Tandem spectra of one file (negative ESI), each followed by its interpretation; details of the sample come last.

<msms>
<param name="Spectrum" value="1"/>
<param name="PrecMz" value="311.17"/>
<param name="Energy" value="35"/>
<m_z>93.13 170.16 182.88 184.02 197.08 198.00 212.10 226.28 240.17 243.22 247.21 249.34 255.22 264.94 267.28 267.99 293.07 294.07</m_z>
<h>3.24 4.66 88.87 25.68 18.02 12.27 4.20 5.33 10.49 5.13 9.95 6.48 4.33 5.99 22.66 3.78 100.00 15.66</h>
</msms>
Ion formula probably C17H27O3S-. This spectrum alone may not be enough to confirm it. Eluted at 71.3 min.

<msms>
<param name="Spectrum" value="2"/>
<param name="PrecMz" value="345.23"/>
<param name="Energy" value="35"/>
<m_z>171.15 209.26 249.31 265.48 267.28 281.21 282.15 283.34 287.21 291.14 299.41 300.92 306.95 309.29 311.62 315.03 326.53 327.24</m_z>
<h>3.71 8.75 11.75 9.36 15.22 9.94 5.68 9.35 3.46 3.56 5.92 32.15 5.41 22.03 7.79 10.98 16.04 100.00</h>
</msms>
Ion formula probably C18H33O6-. This spectrum alone may not be enough to confirm it. Eluted at 71.7 min.

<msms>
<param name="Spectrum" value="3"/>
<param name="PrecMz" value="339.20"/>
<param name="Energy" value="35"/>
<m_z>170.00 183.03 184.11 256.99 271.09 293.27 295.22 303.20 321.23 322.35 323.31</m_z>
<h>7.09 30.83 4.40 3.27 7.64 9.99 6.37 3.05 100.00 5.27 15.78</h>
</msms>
Ion formula probably C19H31O3S-. This spectrum alone may not be enough to confirm it. The spectrum may be mixed. Eluted at 71.1 min.

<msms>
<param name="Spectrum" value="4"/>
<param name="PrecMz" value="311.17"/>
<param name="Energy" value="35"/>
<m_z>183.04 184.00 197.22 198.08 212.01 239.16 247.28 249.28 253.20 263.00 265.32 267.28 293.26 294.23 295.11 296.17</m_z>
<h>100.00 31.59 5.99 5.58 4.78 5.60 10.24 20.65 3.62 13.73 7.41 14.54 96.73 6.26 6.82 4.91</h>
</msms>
Ion formula probably C17H27O3S-. This spectrum alone may not be enough to confirm it. Eluted at 70.4 min.

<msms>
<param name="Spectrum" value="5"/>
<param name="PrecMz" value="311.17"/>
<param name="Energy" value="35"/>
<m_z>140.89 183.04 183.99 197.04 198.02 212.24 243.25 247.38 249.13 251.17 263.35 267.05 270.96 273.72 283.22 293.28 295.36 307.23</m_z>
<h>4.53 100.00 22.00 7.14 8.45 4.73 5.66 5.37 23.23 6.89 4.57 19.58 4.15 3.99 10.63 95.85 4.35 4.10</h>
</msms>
Ion formula probably C17H27O3S-. This spectrum alone may not be enough to confirm it. Eluted at 70.9 min.

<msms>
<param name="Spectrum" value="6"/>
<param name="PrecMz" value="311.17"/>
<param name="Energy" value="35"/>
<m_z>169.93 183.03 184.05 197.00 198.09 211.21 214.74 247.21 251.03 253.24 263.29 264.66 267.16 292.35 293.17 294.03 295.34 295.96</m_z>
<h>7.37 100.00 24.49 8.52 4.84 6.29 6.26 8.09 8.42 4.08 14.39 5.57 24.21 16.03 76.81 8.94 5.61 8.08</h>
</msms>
Ion formula probably C15H28NaO3S-. Another ion of the same compound would help confirm this. Eluted at 70.8 min.

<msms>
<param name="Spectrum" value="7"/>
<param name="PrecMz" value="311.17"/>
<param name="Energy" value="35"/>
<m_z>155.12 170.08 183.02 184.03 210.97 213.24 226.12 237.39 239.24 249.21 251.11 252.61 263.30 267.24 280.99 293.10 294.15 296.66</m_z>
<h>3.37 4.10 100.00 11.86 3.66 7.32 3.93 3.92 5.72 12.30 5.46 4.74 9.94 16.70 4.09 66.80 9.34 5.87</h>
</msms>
Ion formula probably C17H27O3S-. This spectrum alone may not be enough to confirm it. Eluted at 69.8 min.

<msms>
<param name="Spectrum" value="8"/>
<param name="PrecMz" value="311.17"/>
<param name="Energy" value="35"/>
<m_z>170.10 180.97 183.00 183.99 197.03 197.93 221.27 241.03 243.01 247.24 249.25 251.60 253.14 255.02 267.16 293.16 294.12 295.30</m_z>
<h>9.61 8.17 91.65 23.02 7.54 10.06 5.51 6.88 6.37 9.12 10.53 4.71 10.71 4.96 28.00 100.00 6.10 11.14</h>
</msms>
Ion formula probably C17H27O3S-. This spectrum alone may not be enough to confirm it. Eluted at 69.4 min.

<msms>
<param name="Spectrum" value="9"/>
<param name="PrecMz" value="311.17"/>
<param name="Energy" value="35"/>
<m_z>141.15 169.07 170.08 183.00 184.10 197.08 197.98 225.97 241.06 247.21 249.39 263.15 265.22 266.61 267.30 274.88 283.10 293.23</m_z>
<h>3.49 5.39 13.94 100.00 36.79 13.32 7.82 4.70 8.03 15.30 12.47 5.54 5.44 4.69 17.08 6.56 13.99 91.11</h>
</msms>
Ion formula probably C17H27O3S-. This spectrum alone may not be enough to confirm it. Eluted at 71.9 min.

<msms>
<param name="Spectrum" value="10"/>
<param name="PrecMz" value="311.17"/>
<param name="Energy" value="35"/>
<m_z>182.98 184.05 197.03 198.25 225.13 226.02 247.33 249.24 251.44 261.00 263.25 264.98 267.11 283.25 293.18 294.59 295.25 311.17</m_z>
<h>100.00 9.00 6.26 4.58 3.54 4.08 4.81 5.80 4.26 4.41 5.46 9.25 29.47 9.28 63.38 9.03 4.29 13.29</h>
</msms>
Ion formula probably C17H27O3S-. This spectrum alone may not be enough to confirm it. Eluted at 70.3 min.

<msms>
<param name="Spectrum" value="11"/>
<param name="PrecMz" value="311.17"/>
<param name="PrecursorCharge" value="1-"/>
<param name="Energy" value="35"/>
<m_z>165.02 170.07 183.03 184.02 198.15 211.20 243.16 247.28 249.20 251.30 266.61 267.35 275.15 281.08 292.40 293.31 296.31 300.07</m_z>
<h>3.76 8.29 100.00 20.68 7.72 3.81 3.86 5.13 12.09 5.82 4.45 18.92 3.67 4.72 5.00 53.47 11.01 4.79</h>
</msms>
Ion formula probably C17H27O3S-. This spectrum alone may not be enough to confirm it. Eluted at 71.4 min.

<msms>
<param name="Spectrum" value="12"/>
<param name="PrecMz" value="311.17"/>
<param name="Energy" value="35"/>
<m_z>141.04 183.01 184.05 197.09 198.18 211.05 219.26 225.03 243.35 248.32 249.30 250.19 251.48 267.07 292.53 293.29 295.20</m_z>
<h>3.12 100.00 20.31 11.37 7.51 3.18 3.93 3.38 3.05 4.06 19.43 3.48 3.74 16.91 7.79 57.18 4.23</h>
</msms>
Ion formula probably C17H27O3S-. This spectrum alone may not be enough to confirm it. Confidence 0.76. Eluted at 71.8 min.

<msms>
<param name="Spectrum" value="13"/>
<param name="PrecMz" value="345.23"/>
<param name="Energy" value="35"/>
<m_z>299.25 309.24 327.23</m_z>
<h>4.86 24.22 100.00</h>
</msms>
Ion formula probably C18H33O6-. This spectrum alone may not be enough to confirm it. Eluted at 71.0 min.

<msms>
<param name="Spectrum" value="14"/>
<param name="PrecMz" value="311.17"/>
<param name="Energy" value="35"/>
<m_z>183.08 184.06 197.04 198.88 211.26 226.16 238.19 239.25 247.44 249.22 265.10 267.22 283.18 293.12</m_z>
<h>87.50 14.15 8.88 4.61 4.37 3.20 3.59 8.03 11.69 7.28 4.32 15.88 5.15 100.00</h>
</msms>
Ion formula probably C17H27O3S-. This spectrum alone may not be enough to confirm it. Eluted at 72.3 min.

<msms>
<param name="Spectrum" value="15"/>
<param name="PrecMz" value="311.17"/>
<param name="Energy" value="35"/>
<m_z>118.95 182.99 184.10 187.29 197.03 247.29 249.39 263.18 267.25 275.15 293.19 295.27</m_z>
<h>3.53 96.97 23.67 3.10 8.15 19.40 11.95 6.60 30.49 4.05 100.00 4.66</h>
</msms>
Ion formula probably C17H27O3S-. This spectrum alone may not be enough to confirm it. Eluted at 69.8 min.

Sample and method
Acquired on: LTQ-FT (Thermo Fisher Scientific)
Sample: blank injection
Dataset: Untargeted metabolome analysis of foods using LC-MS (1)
